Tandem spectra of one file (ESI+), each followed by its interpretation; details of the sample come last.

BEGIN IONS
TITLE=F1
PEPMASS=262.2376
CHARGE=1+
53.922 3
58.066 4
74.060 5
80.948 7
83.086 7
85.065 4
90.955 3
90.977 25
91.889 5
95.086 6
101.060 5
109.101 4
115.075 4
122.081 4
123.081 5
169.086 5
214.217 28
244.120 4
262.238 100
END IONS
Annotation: Ion formula C14H32NO3+; adduct and structure open. Likely class: Organonitrogen compounds. A better scan would help confirm this. Eluted at 3.8 min.
Annotated peaks: m/z 58.066 C3H8N+; m/z 74.060 C3H8NO+; m/z 83.086 C6H11+; m/z 85.065 C5H9O+; m/z 95.086 C7H11+; m/z 101.060 C5H9O2+; m/z 109.101 C8H13+; m/z 115.075 C6H11O2+; m/z 122.081 C4H12NO3+; m/z 123.081 C8H11O+; m/z 214.217 C13H28NO+ (loss of CH4O2); m/z 262.238 C14H32NO3+ (precursor)
Possible structures for C14H32NO3 [M]+ (probability): CCCCCCCCCC[N+](O)(CCO)CCO (in silico) 12%; not listed 88%

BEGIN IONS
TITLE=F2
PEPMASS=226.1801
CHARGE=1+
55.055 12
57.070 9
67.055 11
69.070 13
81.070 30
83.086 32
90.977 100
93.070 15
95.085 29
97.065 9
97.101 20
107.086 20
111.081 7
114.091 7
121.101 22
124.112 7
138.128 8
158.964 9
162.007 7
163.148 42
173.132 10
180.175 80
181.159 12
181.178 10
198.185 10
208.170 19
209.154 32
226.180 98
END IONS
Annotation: Tentative composition C13H24NO2+. Eluted at 3.8 min.
Annotated peaks: m/z 55.055 C4H7+; m/z 57.070 C4H9+; m/z 67.055 C5H7+; m/z 69.070 C5H9+; m/z 81.070 C6H9+; m/z 83.086 C6H11+; m/z 93.070 C7H9+; m/z 95.085 C7H11+; m/z 97.065 C6H9O+; m/z 97.101 C7H13+; m/z 107.086 C8H11+; m/z 111.081 C7H11O+; m/z 114.091 C6H12NO+; m/z 121.101 C9H13+; m/z 124.112 C8H14N+; m/z 138.128 C9H16N+ (loss of C4H8O2); m/z 163.148 C12H19+ (loss of CH5NO2); m/z 173.132 C13H17+ (loss of 2 H2O + NH3); m/z 180.175 C12H22N+ (loss of CH2O2); m/z 181.159 C12H21O+ (loss of CH3NO); m/z 198.185 C12H24NO+ (loss of CO); m/z 208.170 C13H22NO+ (loss of H2O); m/z 209.154 C13H21O2+ (loss of NH3); m/z 226.180 C13H24NO2+ (precursor)

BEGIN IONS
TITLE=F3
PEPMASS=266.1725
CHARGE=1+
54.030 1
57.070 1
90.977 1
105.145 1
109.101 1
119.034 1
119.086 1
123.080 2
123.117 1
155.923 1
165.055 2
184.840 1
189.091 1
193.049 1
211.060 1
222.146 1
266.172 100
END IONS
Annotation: Tentative composition C13H25NNaO3+. A better scan would help confirm this. Eluted at 3.8 min.

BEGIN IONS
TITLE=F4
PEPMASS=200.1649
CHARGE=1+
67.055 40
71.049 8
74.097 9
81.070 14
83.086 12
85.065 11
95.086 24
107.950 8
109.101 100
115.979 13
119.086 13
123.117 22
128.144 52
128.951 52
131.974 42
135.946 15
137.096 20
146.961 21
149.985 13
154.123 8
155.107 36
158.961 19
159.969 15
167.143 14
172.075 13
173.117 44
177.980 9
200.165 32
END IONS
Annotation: Tentative composition C11H22NO2+. This spectrum alone may not be enough to confirm it. Eluted at 3.8 min.
Annotated peaks: m/z 67.055 C5H7+; m/z 71.049 C4H7O+; m/z 81.070 C6H9+; m/z 83.086 C6H11+; m/z 85.065 C5H9O+; m/z 95.086 C7H11+; m/z 109.101 C8H13+ (loss of C3H9NO2); m/z 119.086 C9H11+ (loss of C2H11NO2); m/z 123.117 C9H15+ (loss of C2H7NO2); m/z 137.096 C9H13O+ (loss of C2H9NO); m/z 154.123 C9H16NO+ (loss of C2H6O); m/z 155.107 C9H15O2+ (loss of C2H7N); m/z 200.165 C11H22NO2+ (precursor)

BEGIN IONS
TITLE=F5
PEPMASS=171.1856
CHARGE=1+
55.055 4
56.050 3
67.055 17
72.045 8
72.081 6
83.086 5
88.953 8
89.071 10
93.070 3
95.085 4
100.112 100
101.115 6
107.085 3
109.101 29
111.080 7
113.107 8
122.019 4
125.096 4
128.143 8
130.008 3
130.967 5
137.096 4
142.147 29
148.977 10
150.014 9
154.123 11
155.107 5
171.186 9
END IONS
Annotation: Likely formula C10H22N2 ([M+H]+, ion C10H23N2+). Eluted at 3.8 min.
Annotated peaks: m/z 67.055 C5H7+; m/z 72.081 C4H10N+ (loss of C6H13N); m/z 83.086 C6H11+ (loss of C4H12N2); m/z 100.112 C6H14N+ (loss of C4H9N); m/z 113.107 C6H13N2+ (loss of C4H10); m/z 128.143 C8H18N+ (loss of C2H5N); m/z 171.186 C10H23N2+ (precursor)

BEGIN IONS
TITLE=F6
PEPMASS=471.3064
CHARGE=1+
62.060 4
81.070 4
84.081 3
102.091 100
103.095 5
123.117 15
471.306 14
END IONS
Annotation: Tentative composition C24H43N2O7+. Eluted at 3.8 min.
Annotated peaks: m/z 102.091 C5H12NO+; m/z 123.117 C9H15+; m/z 471.306 C24H43N2O7+ (precursor)

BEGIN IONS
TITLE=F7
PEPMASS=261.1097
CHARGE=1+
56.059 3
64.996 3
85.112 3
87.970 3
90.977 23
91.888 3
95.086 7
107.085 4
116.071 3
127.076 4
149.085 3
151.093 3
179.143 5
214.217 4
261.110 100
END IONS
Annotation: Ion formula C13H18NaO4+; adduct and structure open. Another ion of the same compound would help confirm this. Eluted at 3.8 min.

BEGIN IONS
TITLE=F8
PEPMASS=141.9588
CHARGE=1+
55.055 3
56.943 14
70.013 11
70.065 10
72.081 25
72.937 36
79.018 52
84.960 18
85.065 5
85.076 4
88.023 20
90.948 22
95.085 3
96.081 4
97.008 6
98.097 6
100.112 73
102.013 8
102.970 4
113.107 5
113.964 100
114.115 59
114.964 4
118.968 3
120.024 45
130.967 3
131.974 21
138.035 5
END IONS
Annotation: Probably not a sample metabolite as such: iron adduct ion, FeC3H4NO2+. A better scan would help confirm this. Eluted at 3.8 min.

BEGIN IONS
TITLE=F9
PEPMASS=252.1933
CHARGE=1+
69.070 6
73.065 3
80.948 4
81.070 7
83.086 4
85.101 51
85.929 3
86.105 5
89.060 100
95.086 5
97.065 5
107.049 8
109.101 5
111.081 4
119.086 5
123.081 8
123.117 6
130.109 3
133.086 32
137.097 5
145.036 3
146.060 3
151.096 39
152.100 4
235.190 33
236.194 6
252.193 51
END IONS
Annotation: Likely formula C13H27NO2 ([M+Na]+, ion C13H27NNaO2+). Likely class: Fatty Acyls. Another ion of the same compound would help confirm this. Eluted at 3.9 min.
Annotated peaks: m/z 69.070 C5H9+; m/z 81.070 C6H9+; m/z 83.086 C6H11+; m/z 85.101 C6H13+; m/z 95.086 C7H11+; m/z 97.065 C6H9O+; m/z 109.101 C8H13+; m/z 111.081 C7H11O+; m/z 119.086 C9H11+; m/z 123.081 C8H11O+; m/z 123.117 C9H15+; m/z 137.097 C9H13O+; m/z 252.193 C13H27NNaO2+ (precursor)

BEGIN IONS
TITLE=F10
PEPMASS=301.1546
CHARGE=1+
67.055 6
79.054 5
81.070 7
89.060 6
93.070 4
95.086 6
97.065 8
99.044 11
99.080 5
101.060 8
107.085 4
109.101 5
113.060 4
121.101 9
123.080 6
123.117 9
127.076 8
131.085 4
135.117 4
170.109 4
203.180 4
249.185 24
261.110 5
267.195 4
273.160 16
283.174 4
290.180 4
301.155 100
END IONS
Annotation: Ion formula C17H21N2O3+; adduct and structure open. A better scan would help confirm this. Eluted at 3.9 min.
Annotated peaks: m/z 67.055 C5H7+; m/z 79.054 C6H7+; m/z 81.070 C6H9+; m/z 93.070 C7H9+; m/z 95.086 C7H11+; m/z 97.065 C6H9O+; m/z 99.044 C5H7O2+; m/z 99.080 C6H11O+; m/z 101.060 C5H9O2+; m/z 107.085 C8H11+; m/z 109.101 C8H13+; m/z 113.060 C6H9O2+; m/z 121.101 C9H13+; m/z 123.080 C8H11O+; m/z 123.117 C9H15+; m/z 127.076 C7H11O2+; m/z 131.085 C10H11+; m/z 135.117 C10H15+; m/z 170.109 C13H14+•; m/z 273.160 C16H21N2O2+ (loss of CO); m/z 301.155 C17H21N2O3+ (precursor)

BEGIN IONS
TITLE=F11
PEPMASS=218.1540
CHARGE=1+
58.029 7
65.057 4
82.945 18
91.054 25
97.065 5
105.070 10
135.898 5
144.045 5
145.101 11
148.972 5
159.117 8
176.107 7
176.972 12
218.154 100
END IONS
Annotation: Likely formula C14H19NO ([M+H]+, ion C14H20NO+). Eluted at 3.9 min.
Annotated peaks: m/z 58.029 C2H4NO+; m/z 91.054 C7H7+; m/z 97.065 C6H9O+; m/z 105.070 C8H9+; m/z 145.101 C11H13+ (loss of C3H7NO); m/z 159.117 C12H15+ (loss of C2H5NO); m/z 176.107 C11H14NO+ (loss of C3H6); m/z 218.154 C14H20NO+ (precursor)

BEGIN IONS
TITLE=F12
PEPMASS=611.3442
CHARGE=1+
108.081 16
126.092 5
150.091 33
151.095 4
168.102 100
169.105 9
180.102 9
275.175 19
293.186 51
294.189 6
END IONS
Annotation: Tentative composition C33H47N4O7+. Likely class: Tetrapyrroles and derivatives. Eluted at 3.9 min.
Annotated peaks: m/z 108.081 C7H10N+; m/z 126.092 C7H12NO+; m/z 150.091 C9H12NO+; m/z 168.102 C9H14NO2+; m/z 180.102 C10H14NO2+; m/z 275.175 C16H23N2O2+; m/z 293.186 C16H25N2O3+

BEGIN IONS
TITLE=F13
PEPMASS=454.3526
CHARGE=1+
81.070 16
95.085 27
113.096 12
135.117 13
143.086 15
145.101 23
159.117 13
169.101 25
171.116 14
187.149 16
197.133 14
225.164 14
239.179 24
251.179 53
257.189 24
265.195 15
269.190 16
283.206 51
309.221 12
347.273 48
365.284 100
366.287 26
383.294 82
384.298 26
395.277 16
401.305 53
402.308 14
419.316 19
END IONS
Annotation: Likely formula C26H44O5 ([M+NH4]+, ion C26H48NO5+). Eluted at 3.9 min.
Annotated peaks: m/z 81.070 C6H9+; m/z 95.085 C7H11+; m/z 113.096 C7H13O+; m/z 135.117 C10H15+; m/z 143.086 C11H11+; m/z 145.101 C11H13+; m/z 159.117 C12H15+; m/z 169.101 C13H13+; m/z 171.116 C13H15+; m/z 187.149 C14H19+; m/z 197.133 C15H17+; m/z 225.164 C17H21+; m/z 239.179 C18H23+; m/z 365.284 C26H37O+ (loss of H11NO4); m/z 383.294 C26H39O2+ (loss of H9NO3); m/z 401.305 C26H41O3+ (loss of 2 H2O + NH3); m/z 419.316 C26H43O4+ (loss of H2O + NH3)

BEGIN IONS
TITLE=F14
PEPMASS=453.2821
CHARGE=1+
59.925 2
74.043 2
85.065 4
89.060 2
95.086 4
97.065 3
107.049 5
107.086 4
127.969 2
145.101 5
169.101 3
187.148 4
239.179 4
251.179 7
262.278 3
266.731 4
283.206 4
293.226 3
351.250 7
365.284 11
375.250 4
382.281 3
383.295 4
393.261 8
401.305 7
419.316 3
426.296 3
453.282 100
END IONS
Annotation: Tentative composition C23H42NaO7+. A better scan would help confirm this. Eluted at 4.0 min.
Annotated peaks: m/z 85.065 C5H9O+; m/z 89.060 C4H9O2+; m/z 95.086 C7H11+; m/z 97.065 C6H9O+; m/z 107.049 C7H7O+; m/z 107.086 C8H11+; m/z 145.101 C11H13+; m/z 169.101 C13H13+; m/z 187.148 C14H19+; m/z 239.179 C18H23+; m/z 283.206 C20H27O+; m/z 293.226 C22H29+; m/z 351.250 C19H36NaO4+; m/z 375.250 C21H36NaO4+ (loss of C2H6O3); m/z 393.261 C21H38NaO5+ (loss of C2H4O2); m/z 453.282 C23H42NaO7+ (precursor)

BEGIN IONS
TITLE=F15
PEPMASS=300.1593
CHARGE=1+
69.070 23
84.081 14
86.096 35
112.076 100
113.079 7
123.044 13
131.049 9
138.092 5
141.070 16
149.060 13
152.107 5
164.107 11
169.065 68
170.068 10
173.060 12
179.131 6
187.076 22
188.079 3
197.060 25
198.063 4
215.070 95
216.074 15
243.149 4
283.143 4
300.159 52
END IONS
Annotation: Tentatively O=C(C=CC=CC=Cc1ccc(O)c(O)c1)N1CCCCC1 (C18H21NO3, [M+H]+). Eluted at 4.0 min.
Annotated peaks: m/z 69.070 C5H9+; m/z 84.081 C5H10N+; m/z 86.096 C5H12N+; m/z 112.076 C6H10NO+; m/z 123.044 C7H7O2+; m/z 131.049 C9H7O+; m/z 138.092 C8H12NO+; m/z 141.070 C11H9+; m/z 149.060 C9H9O2+; m/z 152.107 C9H14NO+; m/z 164.107 C10H14NO+; m/z 169.065 C12H9O+; m/z 173.060 C11H9O2+; m/z 187.076 C12H11O2+; m/z 197.060 C13H9O2+; m/z 215.070 C13H11O3+ (loss of C5H11N); m/z 300.159 C18H22NO3+ (precursor)
Possible structures for C18H21NO3 [M+H]+ (probability): O=C(C=CC=CC=Cc1ccc(O)c(O)c1)N1CCCCC1 56%; not listed 44%

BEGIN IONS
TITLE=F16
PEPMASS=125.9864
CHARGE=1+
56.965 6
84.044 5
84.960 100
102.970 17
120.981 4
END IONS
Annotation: Probably not a sample metabolite as such: calcium adduct ion, CaC3H4NO2+. Eluted at 4.0 min.

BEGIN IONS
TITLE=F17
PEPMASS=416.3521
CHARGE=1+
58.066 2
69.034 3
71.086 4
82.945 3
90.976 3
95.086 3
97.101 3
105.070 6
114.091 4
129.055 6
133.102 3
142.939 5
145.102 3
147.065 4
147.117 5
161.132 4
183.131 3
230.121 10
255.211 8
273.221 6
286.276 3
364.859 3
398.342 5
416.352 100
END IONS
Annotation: Ion formula C27H46NO2+; adduct and structure open. Eluted at 4.0 min.
Annotated peaks: m/z 69.034 C4H5O+; m/z 71.086 C5H11+; m/z 95.086 C7H11+; m/z 97.101 C7H13+; m/z 105.070 C8H9+; m/z 114.091 C6H12NO+; m/z 133.102 C10H13+; m/z 145.102 C11H13+; m/z 147.117 C11H15+; m/z 161.132 C12H17+; m/z 255.211 C19H27+; m/z 273.221 C19H29O+; m/z 398.342 C27H44NO+ (loss of H2O); m/z 416.352 C27H46NO2+ (precursor)

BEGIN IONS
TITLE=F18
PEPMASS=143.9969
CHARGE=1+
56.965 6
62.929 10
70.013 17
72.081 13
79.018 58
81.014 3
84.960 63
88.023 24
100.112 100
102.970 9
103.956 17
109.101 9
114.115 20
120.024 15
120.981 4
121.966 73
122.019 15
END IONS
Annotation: Low-mass fragments fit 79.018 C5H3O+. No confident formula. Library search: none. Eluted at 4.1 min.

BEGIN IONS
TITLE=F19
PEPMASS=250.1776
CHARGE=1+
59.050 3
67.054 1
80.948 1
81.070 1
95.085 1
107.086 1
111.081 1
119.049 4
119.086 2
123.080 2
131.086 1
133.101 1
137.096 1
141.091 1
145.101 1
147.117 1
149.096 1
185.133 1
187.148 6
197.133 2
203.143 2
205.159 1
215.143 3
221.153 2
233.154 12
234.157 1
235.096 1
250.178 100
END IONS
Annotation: Ion formula C13H25NNaO2+; adduct and structure open. Another ion of the same compound would help confirm this. Eluted at 4.1 min.

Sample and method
Organism or sample type: Homo sapiens
MS platform: Q Exactive
Study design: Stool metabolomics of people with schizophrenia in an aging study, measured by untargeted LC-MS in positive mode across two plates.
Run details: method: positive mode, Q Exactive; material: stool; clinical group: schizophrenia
Study: Schizophrenia and aging study
Tags: Metabolomics, Stool, LC/MS
